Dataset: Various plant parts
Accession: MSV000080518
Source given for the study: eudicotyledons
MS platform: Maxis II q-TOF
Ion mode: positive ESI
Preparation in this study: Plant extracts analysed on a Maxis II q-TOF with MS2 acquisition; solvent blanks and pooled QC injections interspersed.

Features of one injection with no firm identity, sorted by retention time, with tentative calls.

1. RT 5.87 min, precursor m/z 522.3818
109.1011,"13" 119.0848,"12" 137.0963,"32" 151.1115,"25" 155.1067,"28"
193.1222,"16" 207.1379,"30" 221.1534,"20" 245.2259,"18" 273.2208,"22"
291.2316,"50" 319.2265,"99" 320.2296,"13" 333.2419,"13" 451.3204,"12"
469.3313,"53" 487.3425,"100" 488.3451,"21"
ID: Likely formula C30H48O6 ([M+NH4]+, ion C30H52NO6+). This scan alone may not settle the call. (p = 0.86).
Peaks: 109.1011 = C8H13+; 137.0963 = C9H13O+; 151.1115 = C10H15O+; 155.1067 = C9H15O2+; 193.1222 = C12H17O2+; 207.1379 = C13H19O2+; 221.1534 = C14H21O2+; 245.2259 = C18H29+; 273.2208 = C19H29O+; 291.2316 = C19H31O2+; 319.2265 = C20H31O3+; 333.2419 = C21H33O3+ (loss of C9H19NO3); 451.3204 = C30H43O3+ (loss of H9NO3); 469.3313 = C30H45O4+ (loss of 2 H2O + NH3); 487.3425 = C30H47O5+ (loss of H2O + NH3)

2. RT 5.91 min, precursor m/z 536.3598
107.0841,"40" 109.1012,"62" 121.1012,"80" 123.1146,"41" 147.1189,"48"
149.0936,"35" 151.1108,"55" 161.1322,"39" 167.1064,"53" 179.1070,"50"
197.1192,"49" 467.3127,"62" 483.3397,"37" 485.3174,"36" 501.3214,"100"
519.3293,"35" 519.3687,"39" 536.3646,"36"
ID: Tentative composition C30H50NO7+. (p = 0.57).
Peaks: 109.1012 = C8H13+; 167.1064 = C10H15O2+; 179.1070 = C11H15O2+; 197.1192 = C11H17O3+; 485.3174 = C29H43NO5+•; 501.3214 = C30H45O6+ (loss of H2O + NH3); 536.3646 = C30H50NO7+ precursor

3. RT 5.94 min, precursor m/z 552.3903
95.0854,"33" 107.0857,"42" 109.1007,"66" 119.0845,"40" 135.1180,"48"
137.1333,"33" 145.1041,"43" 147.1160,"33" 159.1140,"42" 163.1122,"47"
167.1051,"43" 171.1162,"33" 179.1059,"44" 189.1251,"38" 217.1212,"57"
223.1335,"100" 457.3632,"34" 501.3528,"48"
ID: By mass alone: 137.1333 C10H17+, 107.0857 C8H11+, 95.0854 C7H11+.

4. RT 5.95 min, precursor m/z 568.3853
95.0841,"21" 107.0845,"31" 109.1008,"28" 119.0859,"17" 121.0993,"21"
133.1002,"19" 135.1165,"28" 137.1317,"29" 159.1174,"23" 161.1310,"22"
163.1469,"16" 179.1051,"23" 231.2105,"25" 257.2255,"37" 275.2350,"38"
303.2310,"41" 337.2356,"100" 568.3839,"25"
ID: By mass alone: 119.0859 C9H11+.

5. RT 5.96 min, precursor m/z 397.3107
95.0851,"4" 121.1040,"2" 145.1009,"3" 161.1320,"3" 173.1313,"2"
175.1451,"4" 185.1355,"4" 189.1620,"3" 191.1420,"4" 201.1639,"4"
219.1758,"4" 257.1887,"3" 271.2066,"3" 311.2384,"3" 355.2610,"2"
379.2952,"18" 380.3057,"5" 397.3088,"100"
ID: Tentative composition C27H41O2+. Possibly formed in the source.

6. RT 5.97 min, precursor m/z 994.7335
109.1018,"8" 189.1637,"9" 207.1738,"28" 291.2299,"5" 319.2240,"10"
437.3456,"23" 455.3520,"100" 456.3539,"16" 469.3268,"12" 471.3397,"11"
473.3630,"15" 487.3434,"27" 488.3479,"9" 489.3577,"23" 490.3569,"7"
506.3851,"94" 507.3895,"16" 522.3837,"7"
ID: Tentative composition C53H105NO13P+. (p = 0.54).
Peaks: 109.1018 = C8H13+; 189.1637 = C14H21+; 207.1738 = C14H23O+; 437.3456 = C30H45O2+; 473.3630 = C30H49O4+; 489.3577 = C30H49O5+; 490.3569 = C29H48NO5+; 506.3851 = C30H52NO5+

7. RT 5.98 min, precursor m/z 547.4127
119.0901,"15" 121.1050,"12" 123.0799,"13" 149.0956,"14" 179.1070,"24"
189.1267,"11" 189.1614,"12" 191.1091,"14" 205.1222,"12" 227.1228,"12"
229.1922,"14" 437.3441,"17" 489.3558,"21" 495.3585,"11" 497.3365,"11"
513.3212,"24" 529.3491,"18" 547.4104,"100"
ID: The ion is C32H55N2O5+. This ion alone may not settle the call.

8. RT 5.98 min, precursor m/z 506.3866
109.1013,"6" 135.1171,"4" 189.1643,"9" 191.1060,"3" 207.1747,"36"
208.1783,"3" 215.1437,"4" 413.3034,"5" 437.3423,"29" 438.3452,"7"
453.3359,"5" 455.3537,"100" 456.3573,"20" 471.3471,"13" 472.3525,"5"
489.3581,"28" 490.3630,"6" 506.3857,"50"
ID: Likely formula C30H48O5 ([M+NH4]+, ion C30H52NO5+).

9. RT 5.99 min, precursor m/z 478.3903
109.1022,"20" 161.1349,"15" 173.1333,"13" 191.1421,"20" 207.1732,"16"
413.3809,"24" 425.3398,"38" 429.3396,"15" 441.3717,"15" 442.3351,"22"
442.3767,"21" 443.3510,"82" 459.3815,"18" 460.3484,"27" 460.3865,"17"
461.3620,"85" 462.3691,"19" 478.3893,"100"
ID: The ion is C29H52NO4+.

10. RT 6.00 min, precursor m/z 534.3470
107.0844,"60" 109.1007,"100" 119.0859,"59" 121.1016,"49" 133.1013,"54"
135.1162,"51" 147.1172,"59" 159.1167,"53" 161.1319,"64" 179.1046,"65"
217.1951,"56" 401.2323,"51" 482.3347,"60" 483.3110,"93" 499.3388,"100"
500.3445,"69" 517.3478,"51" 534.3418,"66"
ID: By mass alone: 119.0859 C9H11+.

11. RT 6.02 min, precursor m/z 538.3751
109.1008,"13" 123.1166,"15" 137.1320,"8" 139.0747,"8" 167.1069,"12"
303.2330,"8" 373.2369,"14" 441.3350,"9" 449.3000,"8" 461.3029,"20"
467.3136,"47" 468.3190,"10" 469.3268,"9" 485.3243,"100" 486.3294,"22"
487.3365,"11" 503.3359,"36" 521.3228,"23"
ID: Unknown.

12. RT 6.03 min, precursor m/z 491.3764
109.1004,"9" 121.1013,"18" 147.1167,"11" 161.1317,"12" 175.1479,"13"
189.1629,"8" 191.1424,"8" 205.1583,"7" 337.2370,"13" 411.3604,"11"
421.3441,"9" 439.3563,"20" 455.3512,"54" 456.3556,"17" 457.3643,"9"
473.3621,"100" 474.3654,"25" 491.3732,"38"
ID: Tentative composition C30H51O5+. (p = 0.76).
Peaks: 205.1583 = C14H21O+; 337.2370 = C20H33O4+ (loss of C10H18O); 455.3512 = C30H47O3+ (loss of 2 H2O); 473.3621 = C30H49O4+ (loss of H2O); 491.3732 = C30H51O5+ precursor

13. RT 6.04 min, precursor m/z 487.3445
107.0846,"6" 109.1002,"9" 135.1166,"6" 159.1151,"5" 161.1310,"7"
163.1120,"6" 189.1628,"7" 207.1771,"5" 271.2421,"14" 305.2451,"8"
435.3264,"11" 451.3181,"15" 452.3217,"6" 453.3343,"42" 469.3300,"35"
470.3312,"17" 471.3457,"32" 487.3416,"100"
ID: The ion is C30H47O5+. This scan alone may not settle the call.

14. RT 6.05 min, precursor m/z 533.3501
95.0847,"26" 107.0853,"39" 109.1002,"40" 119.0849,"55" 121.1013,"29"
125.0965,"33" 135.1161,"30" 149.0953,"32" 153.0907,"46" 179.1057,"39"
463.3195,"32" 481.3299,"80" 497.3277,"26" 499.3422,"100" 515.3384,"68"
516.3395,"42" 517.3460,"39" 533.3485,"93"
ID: The ion is C31H49O7+.

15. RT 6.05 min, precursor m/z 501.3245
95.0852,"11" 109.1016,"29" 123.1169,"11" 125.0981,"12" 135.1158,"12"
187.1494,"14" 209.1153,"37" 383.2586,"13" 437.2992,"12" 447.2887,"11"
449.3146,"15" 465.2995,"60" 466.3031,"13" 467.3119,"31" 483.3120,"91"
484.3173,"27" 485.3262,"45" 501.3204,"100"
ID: Tentative composition C30H45O6+. (p = 0.54).
Peaks: 95.0852 = C7H11+; 109.1016 = C8H13+; 187.1494 = C14H19+; 383.2586 = C25H35O3+ (loss of C5H10O3); 447.2887 = C30H39O3+ (loss of 3 H2O); 465.2995 = C30H41O4+ (loss of 2 H2O); 483.3120 = C30H43O5+ (loss of H2O); 501.3204 = C30H45O6+ precursor

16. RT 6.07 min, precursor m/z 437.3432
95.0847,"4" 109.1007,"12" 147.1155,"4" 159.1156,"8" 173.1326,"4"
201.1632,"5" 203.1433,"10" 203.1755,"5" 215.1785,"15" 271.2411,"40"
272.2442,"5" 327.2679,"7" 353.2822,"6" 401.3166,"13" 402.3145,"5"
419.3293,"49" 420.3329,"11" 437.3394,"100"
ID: By mass alone: 173.1326 C13H17+.

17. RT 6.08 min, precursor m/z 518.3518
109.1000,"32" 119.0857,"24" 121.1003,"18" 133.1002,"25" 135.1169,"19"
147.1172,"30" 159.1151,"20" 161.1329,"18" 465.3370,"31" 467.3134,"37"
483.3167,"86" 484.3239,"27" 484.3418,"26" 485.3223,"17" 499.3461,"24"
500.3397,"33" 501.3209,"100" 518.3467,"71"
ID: The ion is C30H48NO6+. This scan alone may not settle the call.

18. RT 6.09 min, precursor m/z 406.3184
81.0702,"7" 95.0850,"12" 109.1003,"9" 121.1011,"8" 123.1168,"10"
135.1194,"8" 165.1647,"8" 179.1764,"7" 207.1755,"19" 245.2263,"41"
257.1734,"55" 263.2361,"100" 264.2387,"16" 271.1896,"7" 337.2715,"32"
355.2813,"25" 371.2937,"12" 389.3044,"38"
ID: The ion is C21H44NO6+. This scan alone may not settle the call.

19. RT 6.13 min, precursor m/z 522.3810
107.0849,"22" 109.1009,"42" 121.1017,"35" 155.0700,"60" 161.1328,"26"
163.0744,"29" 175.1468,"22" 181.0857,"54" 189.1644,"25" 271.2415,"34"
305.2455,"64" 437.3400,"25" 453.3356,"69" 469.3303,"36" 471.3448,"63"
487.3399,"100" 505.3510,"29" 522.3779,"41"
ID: Likely formula C30H48O6 ([M+NH4]+, ion C30H52NO6+).

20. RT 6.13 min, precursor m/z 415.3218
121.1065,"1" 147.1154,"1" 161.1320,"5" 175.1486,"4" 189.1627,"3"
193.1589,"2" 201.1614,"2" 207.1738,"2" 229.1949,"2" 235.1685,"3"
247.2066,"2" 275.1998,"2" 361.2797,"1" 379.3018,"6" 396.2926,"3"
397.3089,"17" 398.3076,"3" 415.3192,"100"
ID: The ion is C27H43O3+. This scan alone may not settle the call.

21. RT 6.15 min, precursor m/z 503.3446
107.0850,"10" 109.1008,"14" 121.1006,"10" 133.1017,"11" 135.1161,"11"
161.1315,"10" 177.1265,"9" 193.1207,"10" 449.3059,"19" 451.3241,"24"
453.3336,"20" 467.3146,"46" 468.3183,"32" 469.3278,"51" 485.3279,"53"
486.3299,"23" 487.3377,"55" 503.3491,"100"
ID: Unassigned.

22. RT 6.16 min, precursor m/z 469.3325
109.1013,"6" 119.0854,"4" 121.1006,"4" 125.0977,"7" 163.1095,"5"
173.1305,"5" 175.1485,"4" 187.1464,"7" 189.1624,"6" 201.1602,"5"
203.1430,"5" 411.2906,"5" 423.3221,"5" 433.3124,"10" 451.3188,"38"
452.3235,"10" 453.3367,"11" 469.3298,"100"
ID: The ion is C30H45O4+.

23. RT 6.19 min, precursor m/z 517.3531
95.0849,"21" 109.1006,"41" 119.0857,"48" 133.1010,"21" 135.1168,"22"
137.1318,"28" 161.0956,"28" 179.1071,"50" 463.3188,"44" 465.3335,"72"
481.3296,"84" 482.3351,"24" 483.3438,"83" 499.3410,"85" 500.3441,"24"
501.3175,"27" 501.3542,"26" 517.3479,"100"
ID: Losses from the precursor: H2O to 499.3410. By mass alone: 119.0857 C9H11+. Ranked ion formulas (unconfirmed): C29H50NaO6+ (score 0.26, explains 83%).

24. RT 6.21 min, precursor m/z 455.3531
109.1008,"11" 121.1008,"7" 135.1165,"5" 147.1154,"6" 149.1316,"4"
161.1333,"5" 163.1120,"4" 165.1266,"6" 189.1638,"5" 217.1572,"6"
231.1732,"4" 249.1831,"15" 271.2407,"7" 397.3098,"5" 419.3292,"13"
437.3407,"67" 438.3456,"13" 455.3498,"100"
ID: Not annotated.

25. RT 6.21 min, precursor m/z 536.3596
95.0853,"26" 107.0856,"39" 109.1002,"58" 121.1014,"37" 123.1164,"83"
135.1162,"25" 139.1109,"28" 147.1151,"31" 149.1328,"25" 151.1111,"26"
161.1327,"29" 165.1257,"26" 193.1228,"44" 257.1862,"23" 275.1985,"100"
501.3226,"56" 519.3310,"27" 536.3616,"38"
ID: Likely formula C30H46O7 ([M+NH4]+, ion C30H50NO7+). (p = 0.81).
Peaks: 95.0853 = C7H11+; 107.0856 = C8H11+; 193.1228 = C12H17O2+; 501.3226 = C30H45O6+ (loss of H2O + NH3); 519.3310 = C30H47O7+ (loss of NH3); 536.3616 = C30H50NO7+ precursor
